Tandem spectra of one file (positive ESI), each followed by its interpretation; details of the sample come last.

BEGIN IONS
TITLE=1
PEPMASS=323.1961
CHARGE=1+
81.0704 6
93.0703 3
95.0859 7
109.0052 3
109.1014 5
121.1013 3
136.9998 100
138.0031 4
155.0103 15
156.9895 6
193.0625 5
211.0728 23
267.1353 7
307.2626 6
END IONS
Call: [M+H]+ of C15H31O5P; best candidate, uncertain: butyl 3-dibutoxyphosphorylpropanoate, CCCCOC(=O)CCP(=O)(OCCCC)OCCCC. Confidence 0.70. RT 5.2 min.
Peak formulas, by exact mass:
- 81.0704: C6H9+
- 95.0859: C7H11+
- 109.1014: C8H13+
- 136.9998: C3H6O4P+
- 155.0103: C3H8O5P+
- 193.0625: C7H14O4P+
- 211.0728: C7H16O5P+
- 267.1353: C11H24O5P+
Candidates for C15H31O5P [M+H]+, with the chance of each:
- butyl 3-dibutoxyphosphorylpropanoate, CCCCOC(=O)CCP(=O)(OCCCC)OCCCC 70%
- none of these 30%

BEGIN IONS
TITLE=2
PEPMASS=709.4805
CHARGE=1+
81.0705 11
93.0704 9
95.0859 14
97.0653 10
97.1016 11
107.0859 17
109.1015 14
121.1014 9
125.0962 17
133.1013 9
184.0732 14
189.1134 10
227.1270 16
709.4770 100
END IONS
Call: Small ions: 133.1013 C10H13+, 109.1015 C8H13+, 107.0859 C8H11+, 97.1016 C7H13+, 97.0653 C6H9O+, 95.0859 C7H11+, 93.0704 C7H9+, 81.0705 C6H9+. RT 5.2 min.

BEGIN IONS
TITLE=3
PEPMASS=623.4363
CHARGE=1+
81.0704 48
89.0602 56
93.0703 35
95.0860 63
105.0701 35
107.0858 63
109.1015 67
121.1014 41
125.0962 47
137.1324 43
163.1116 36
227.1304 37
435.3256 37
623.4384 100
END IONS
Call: Small ions: 137.1324 C10H17+, 109.1015 C8H13+, 107.0858 C8H11+, 105.0701 C8H9+, 95.0860 C7H11+, 93.0703 C7H9+, 89.0602 C4H9O2+, 81.0704 C6H9+. Commonly read as 89.0602 (polyethylene glycol unit), though other structures fit. Formula candidates: C33H59N4O7+, score 0.09. RT 5.3 min.

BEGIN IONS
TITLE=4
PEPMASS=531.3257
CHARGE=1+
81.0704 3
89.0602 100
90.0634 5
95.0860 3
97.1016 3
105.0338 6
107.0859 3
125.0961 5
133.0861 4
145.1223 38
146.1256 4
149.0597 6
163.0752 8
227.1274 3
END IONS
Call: Ion formula probably C29H48NaO7+. Confidence 0.75. RT 5.3 min.
Peak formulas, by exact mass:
- 105.0338: C7H5O+
- 145.1223: C8H17O2+
- 149.0597: C9H9O2+
- 163.0752: C10H11O2+

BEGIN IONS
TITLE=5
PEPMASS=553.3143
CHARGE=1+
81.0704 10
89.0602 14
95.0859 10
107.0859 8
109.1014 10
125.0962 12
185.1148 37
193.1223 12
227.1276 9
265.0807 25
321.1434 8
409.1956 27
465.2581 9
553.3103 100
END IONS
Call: Small ions: 109.1014 C8H13+, 107.0859 C8H11+, 95.0859 C7H11+, 89.0602 C4H9O2+, 81.0704 C6H9+. Commonly read as 89.0602 (polyethylene glycol unit), though other structures fit. RT 5.3 min.

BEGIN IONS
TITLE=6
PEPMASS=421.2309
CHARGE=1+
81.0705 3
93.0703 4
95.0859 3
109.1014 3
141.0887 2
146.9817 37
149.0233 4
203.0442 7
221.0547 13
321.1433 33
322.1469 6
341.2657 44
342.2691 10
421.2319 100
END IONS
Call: Likely Tri(butoxyethyl)phosphate, CCCCOCCOP(=O)(OCCOCCCC)OCCOCCCC (C18H39O7P, [M+Na]+). Confidence 0.85. RT 5.3 min.
Peak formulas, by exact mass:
- 81.0705: C6H9+
- 93.0703: C7H9+
- 95.0859: C7H11+
- 109.1014: C8H13+
- 141.0887: C6H14NaO2+
- 146.9817: C2H5NaO4P+
- 203.0442: C6H13NaO4P+
- 221.0547: C6H15NaO5P+
- 321.1433: C12H27NaO6P+
- 341.2657: C18H38NaO4+
- 421.2319: precursor
Candidates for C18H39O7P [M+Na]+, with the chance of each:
- Tri(butoxyethyl)phosphate, CCCCOCCOP(=O)(OCCOCCCC)OCCOCCCC 85%
- none of these 15%

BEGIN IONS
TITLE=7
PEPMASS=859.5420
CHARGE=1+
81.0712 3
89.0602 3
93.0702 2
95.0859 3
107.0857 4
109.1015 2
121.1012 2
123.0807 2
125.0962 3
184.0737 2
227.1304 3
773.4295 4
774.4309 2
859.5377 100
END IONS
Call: Small ions: 109.1015 C8H13+, 107.0857 C8H11+, 95.0859 C7H11+, 93.0702 C7H9+, 89.0602 C4H9O2+. Commonly read as 89.0602 (polyethylene glycol unit), though other structures fit. RT 5.4 min.

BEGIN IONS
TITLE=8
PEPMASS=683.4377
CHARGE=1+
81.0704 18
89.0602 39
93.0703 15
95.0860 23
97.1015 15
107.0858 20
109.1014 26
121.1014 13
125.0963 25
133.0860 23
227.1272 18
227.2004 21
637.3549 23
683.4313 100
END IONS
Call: Small ions: 133.0860 C6H13O3+, 109.1014 C8H13+, 107.0858 C8H11+, 97.1015 C7H13+, 95.0860 C7H11+, 93.0703 C7H9+, 89.0602 C4H9O2+, 81.0704 C6H9+. Commonly read as 133.0860 (polyethylene glycol unit), 89.0602 (polyethylene glycol unit), though other structures fit. Formula candidates: C37H63O11+, score 0.29. RT 5.4 min.

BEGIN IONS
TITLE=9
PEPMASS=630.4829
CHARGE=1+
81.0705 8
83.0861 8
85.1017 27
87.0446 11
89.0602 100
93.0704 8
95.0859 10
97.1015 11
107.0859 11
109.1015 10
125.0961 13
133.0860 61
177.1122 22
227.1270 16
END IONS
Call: Small ions: 133.0860 C6H13O3+, 109.1015 C8H13+, 107.0859 C8H11+, 97.1015 C7H13+, 95.0859 C7H11+, 93.0704 C7H9+, 89.0602 C4H9O2+, 87.0446 C4H7O2+, 85.1017 C6H13+, 83.0861 C6H11+, 81.0705 C6H9+. Commonly read as 133.0860 (polyethylene glycol unit), 89.0602 (polyethylene glycol unit), though other structures fit. RT 5.4 min.

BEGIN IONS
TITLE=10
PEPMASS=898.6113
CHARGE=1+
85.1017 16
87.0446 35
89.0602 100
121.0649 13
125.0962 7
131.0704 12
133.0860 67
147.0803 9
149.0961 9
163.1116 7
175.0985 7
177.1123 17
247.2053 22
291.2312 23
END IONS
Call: Tentatively CCCCCCCCCc1ccc(OCCOCCOCCOCCOCCOCCOCCOCCOCCOCCOCCOCCOCCOCCOCCO)cc1 or a related isomer (C45H84O16, [M+NH4]+). Confidence 0.52. RT 5.4 min.
Peak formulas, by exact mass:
- 85.1017: C6H13+
- 87.0446: C4H7O2+
- 89.0602: C4H9O2+
- 121.0649: C8H9O+
- 131.0704: C6H11O3+
- 133.0860: C6H13O3+
- 147.0803: C10H11O+
- 163.1116: C11H15O+
- 177.1123: C8H17O4+
- 247.2053: C17H27O+
- 291.2312: C19H31O2+
Candidates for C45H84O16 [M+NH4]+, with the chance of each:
- CCCCCCCCCc1ccc(OCCOCCOCCOCCOCCOCCOCCOCCOCCOCCOCCOCCOCCOCCOCCO)cc1 39%
- CCC(C)CCC(CC)c1ccc(OCCOCCOCCOCCOCCOCCOCCOCCOCCOCCOCCOCCOCCOCCOCCO)cc1 4%
- none of these 57%

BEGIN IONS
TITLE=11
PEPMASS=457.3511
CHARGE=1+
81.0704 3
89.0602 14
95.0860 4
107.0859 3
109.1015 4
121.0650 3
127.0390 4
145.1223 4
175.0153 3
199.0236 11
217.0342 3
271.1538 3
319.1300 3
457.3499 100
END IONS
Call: Ion C24H50NaO6+, likely [M+Na]+ of C24H50O6; structure open. Another ion of the same compound would help confirm this. Confidence 0.77. RT 5.7 min.
Peak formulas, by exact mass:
- 81.0704: C6H9+
- 95.0860: C7H11+
- 107.0859: C8H11+
- 109.1015: C8H13+
- 121.0650: C8H9O+
- 127.0390: C6H7O3+
- 145.1223: C8H17O2+
- 457.3499: precursor

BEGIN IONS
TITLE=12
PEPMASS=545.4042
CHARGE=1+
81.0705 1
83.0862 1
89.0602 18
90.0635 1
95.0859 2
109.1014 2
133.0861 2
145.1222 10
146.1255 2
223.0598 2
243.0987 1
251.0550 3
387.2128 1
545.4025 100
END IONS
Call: Ion C28H58NaO8+, likely [M+Na]+ of C28H58O8; structure open. Class: Organooxygen compounds. Another ion of the same compound would help confirm this. Confidence 0.89. RT 5.8 min.
Peak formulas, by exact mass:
- 81.0705: C6H9+
- 83.0862: C6H11+
- 95.0859: C7H11+
- 109.1014: C8H13+
- 145.1222: C8H17O2+
- 545.4025: precursor

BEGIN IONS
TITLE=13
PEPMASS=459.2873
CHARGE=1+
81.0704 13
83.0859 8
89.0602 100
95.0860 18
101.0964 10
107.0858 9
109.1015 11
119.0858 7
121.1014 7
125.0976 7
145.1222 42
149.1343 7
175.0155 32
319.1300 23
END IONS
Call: Formula candidates: C24H44O6P+, score 0.67. If right, neutral C24H43O6P, [M+H]+. If C24H44O6P+: peaks explained: 319.1300 C14H24O6P+, 175.0155 C6H8O4P+, 145.1222 C8H17O2+, 119.0858 C9H11+, 109.1015 C8H13+, 107.0858 C8H11+, 101.0964 C6H13O+, 95.0860 C7H11+, 83.0859 C6H11+, 81.0704 C6H9+. RT 5.8 min.

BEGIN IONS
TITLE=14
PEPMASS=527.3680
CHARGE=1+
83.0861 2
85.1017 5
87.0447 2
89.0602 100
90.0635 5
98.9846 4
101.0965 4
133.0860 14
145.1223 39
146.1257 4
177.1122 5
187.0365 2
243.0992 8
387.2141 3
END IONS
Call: Small ions: 145.1223 C8H17O2+, 133.0860 C6H13O3+, 89.0602 C4H9O2+. Commonly read as 89.0602 (polyethylene glycol unit), though other structures fit. RT 5.8 min.

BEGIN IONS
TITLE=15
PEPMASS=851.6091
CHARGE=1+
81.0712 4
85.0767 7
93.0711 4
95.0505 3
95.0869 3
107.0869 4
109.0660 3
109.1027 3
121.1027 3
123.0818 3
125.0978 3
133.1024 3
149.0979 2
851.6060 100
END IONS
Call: Ion formula probably C43H88NaO14+. Another ion of the same compound would help confirm this. RT 5.8 min.

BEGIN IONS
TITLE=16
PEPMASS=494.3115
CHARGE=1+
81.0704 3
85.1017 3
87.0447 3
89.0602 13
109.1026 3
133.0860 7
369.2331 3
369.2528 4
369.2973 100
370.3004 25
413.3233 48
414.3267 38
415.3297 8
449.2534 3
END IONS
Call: Small ions: 133.0860 C6H13O3+, 89.0602 C4H9O2+. RT 6.0 min.

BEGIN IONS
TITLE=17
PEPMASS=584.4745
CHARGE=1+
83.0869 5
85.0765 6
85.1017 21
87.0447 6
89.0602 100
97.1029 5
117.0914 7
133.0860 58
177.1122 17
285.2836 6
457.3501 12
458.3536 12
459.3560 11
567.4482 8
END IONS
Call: Tentatively CCCCCCCCCCCCCCOCCOCCOCCOCCOCCOCCOCCOCCO or a related isomer (C30H62O9, [M+NH4]+). This scan alone may not settle the call. Confidence 0.53. RT 6.1 min.
Peak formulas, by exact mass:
- 85.1017: C6H13+
- 87.0447: C4H7O2+
- 89.0602: C4H9O2+
- 117.0914: C6H13O2+
- 133.0860: C6H13O3+
- 177.1122: C8H17O4+
- 567.4482: C30H63O9+
Candidates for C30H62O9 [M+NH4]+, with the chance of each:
- CCCCCCCCCCCCCCOCCOCCOCCOCCOCCOCCOCCOCCO 53%
- none of these 47%

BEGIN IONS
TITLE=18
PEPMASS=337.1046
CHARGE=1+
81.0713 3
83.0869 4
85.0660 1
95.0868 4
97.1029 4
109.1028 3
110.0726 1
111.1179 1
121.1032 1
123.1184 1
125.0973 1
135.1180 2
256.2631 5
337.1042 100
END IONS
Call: Ion formula probably C18H18NaO5+. The call may need more than this one scan. RT 6.1 min.

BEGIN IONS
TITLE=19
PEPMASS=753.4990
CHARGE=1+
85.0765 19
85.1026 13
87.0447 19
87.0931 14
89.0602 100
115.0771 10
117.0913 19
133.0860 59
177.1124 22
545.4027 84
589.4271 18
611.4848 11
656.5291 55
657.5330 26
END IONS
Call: Small ions: 133.0860 C6H13O3+, 117.0913 C6H13O2+, 89.0602 C4H9O2+, 87.0447 C4H7O2+, 85.0765 C4H9N2+. Commonly read as 133.0860 (polyethylene glycol unit), 89.0602 (polyethylene glycol unit), though other structures fit. RT 6.1 min.

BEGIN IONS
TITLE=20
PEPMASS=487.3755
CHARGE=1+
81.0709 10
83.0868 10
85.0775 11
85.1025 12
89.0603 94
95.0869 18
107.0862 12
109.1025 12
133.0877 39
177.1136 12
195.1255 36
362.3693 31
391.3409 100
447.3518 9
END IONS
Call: Small ions: 107.0862 C8H11+, 89.0603 C4H9O2+. Commonly read as 89.0603 (polyethylene glycol unit), though other structures fit. RT 6.1 min.

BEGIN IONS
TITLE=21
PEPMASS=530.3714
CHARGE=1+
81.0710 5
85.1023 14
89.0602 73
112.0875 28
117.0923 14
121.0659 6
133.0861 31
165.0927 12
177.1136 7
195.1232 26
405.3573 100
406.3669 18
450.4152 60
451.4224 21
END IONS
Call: Losses from the precursor: SO3 to 450.4152. Small ions: 133.0861 C6H13O3+, 89.0602 C4H9O2+. Commonly read as 133.0861 (polyethylene glycol unit), 89.0602 (polyethylene glycol unit), though other structures fit. RT 6.2 min.

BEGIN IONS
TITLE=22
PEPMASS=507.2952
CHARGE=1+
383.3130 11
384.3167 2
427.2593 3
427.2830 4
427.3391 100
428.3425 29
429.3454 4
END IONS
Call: Tentatively CCCCCCCCCCCCCCCOCCOCCOCCOCCOS(=O)(=O)O or a related isomer (C23H48O8S, [M+Na]+). Class: Organic sulfuric acids and derivatives. Confidence 0.69. RT 6.2 min.
Peak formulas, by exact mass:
- 383.3130: C21H44NaO4+
- 427.3391: C23H48NaO5+
Candidates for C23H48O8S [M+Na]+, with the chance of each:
- CCCCCCCCCCCCCCCOCCOCCOCCOCCOS(=O)(=O)O 69%
- none of these 31%

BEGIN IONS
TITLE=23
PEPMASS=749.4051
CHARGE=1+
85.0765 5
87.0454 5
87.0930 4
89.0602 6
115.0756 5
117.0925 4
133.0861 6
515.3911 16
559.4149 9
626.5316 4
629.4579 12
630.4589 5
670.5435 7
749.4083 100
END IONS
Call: Small ions: 133.0861 C6H13O3+, 115.0756 C6H11O2+, 89.0602 C4H9O2+, 85.0765 C4H9N2+. Commonly read as 133.0861 (polyethylene glycol unit), 89.0602 (polyethylene glycol unit), though other structures fit. RT 6.3 min.

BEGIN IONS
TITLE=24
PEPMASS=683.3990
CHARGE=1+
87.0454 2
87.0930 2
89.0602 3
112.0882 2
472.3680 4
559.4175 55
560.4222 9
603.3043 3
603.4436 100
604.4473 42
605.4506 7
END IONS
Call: Ion C31H64NaO12S+, likely [M+Na]+ of C31H64O12S; structure open. Confidence 0.81. RT 6.3 min.
Peak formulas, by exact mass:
- 559.4175: C29H60NaO8+
- 603.4436: C31H64NaO9+
Candidates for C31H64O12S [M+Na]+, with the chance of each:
- CCCCCCCCCCCCCCCOCCOCCOCCOCCOCCOCCOCCOCCOS(=O)(=O)O (in silico) 21%
- none of these 79%

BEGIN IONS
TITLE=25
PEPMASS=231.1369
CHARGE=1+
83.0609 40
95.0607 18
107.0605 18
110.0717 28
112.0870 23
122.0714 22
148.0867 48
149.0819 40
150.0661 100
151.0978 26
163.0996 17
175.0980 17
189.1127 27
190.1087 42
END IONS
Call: Small ions: 151.0978 C7H11N4+, 148.0867 C8H10N3+, 122.0714 C6H8N3+, 112.0870 C5H10N3+, 95.0607 C5H7N2+, 83.0609 C4H7N2+. RT 6.7 min.

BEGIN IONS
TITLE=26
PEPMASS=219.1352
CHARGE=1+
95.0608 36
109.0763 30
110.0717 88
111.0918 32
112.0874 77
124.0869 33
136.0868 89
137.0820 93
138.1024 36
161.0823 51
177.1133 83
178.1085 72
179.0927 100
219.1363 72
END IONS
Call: The ion is C10H15N6+. Confidence 0.97. RT 6.8 min.
Peak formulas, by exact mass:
- 95.0608: C5H7N2+
- 109.0763: C6H9N2+
- 110.0717: C5H8N3+
- 111.0918: C6H11N2+
- 112.0874: C5H10N3+
- 124.0869: C6H10N3+
- 136.0868: C7H10N3+
- 137.0820: C6H9N4+
- 138.1024: C7H12N3+
- 161.0823: C8H9N4+
- 178.1085: C8H12N5+
- 219.1363: precursor

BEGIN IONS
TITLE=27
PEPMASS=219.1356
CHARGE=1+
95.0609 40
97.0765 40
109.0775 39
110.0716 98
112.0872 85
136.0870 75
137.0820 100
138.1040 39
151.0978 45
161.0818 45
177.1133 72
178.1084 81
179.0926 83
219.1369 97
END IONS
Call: The ion is C10H15N6+. This scan alone may not settle the call. Confidence 0.91. RT 7.2 min.
Peak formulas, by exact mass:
- 95.0609: C5H7N2+
- 97.0765: C5H9N2+
- 110.0716: C5H8N3+
- 112.0872: C5H10N3+
- 136.0870: C7H10N3+
- 137.0820: C6H9N4+
- 151.0978: C7H11N4+
- 161.0818: C8H9N4+
- 178.1084: C8H12N5+
- 219.1369: precursor

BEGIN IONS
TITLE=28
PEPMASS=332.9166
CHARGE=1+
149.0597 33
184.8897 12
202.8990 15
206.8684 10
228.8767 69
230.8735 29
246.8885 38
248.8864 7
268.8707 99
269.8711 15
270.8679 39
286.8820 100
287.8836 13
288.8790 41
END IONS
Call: Likely inorganic or metal-containing ion. Confidence 0.80. RT 7.8 min.

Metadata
Source given for the study: environmental samples
Mass spectrometer: Q-Exactive
Preparation in this study: Swabs of environmental surfaces, extracted and analysed by untargeted LC-MS/MS on a Q-Exactive.
Sample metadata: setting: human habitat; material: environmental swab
Data set: MS Human Habitat Group 2
Repository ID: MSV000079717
